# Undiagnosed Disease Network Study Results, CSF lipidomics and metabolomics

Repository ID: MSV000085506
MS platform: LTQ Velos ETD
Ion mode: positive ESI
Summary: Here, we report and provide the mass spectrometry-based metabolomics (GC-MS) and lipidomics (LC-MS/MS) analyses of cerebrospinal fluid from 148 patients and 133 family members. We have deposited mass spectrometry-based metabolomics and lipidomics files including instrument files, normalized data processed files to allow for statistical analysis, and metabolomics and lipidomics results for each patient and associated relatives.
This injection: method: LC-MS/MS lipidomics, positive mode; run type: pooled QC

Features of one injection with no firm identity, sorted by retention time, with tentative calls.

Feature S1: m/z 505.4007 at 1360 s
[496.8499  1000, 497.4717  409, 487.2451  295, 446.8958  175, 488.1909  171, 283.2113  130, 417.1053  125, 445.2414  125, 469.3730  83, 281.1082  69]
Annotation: Tentative composition C30H53N2O4+. This scan alone may not settle the call. Much of the strong signal is not assigned to this ion.

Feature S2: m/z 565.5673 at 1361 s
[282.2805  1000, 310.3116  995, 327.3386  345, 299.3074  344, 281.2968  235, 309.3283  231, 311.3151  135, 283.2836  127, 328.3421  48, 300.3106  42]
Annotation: Main product ions: 310.3116 C20H40NO+, 282.2805 C18H36NO+. Likely N-[2-(hexadecanoylamino)ethyl]octadecanamide, CCCCCCCCCCCCCCCCCC(=O)NCCNC(=O)CCCCCCCCCCCCCCC or a close isomer (C36H72N2O2, [M+H]+). Likely class: Fatty Acyls. Confidence 0.73.
Chance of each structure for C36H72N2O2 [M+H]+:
N-[2-(hexadecanoylamino)ethyl]octadecanamide, CCCCCCCCCCCCCCCCCC(=O)NCCNC(=O)CCCCCCCCCCCCCCC, p=73%
other, p=27%

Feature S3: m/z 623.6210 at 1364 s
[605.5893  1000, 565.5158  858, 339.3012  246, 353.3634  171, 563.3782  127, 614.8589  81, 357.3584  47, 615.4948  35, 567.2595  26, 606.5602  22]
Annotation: Reads as inorganic or metal-containing ion. Confidence 0.80.

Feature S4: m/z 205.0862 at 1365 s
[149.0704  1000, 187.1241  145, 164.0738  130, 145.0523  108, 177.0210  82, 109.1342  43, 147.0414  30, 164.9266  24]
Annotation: Ion formula C12H13O3+; adduct and structure open. This scan alone may not settle the call. Much of the strong signal is not assigned to this ion.

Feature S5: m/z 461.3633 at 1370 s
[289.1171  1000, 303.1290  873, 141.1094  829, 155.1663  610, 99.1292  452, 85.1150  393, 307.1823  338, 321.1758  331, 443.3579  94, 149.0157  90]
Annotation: Ion formula C29H49O4+; adduct and structure open. This scan alone may not settle the call. Much of the strong signal is not assigned to this ion.

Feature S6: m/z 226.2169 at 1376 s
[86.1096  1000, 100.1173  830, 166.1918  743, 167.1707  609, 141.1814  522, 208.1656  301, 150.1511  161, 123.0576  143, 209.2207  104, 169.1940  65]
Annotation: Tentative composition C14H28NO+. Much of the strong signal is not assigned to this ion.

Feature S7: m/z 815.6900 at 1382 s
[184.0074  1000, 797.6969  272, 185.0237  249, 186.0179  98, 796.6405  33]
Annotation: A weak lead: SM 42:2;O2, C47H93N2O6P, [M+H]+. What was isolated is the M+2 isotope of that ion. Confidence 0.51.

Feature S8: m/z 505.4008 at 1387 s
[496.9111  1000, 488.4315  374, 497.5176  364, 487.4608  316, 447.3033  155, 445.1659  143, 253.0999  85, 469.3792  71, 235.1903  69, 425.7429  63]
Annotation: Tentative composition C30H53N2O4+. This scan alone may not settle the call. Much of the strong signal is not assigned to this ion.
